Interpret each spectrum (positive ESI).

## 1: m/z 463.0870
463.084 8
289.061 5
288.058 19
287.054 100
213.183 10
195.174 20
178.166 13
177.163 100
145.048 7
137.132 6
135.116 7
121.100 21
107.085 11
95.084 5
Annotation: Main product ions: 287.054 C15H11O6+, 107.085 C8H11+. [M+H]+ of C21H18O12; probably Luteolin 7-glucuronide, O=C(O)C1OC(Oc2cc(O)c3c(=O)cc(-c4ccc(O)c(O)c4)oc3c2)C(O)C(O)C1O or a near isomer. Some main peaks are unassigned, so the spectrum may be mixed. Retention 252 s.

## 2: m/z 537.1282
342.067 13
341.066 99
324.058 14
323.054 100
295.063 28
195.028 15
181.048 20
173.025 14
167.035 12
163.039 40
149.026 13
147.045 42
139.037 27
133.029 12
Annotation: Formula candidates: C22H25N4O10S+ 0.09. Retention 270 s.

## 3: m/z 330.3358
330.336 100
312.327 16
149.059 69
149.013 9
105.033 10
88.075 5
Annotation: Tentative composition C20H44NO2+. This scan alone may not settle the call. Retention 427 s.

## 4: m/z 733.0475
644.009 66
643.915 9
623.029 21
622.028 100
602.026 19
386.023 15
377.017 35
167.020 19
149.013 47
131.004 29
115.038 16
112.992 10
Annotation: Formula candidates: C17H27N4O24P2+ 0.16. Retention 821 s.

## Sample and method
Source given for the study: food metagenome
Acquired on: maXis
Study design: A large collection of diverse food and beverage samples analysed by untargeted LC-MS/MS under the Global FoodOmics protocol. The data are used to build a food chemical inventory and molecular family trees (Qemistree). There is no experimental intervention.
This injection: method: dilution 1x
Study: GFOP - subsets - Qemistree
Repository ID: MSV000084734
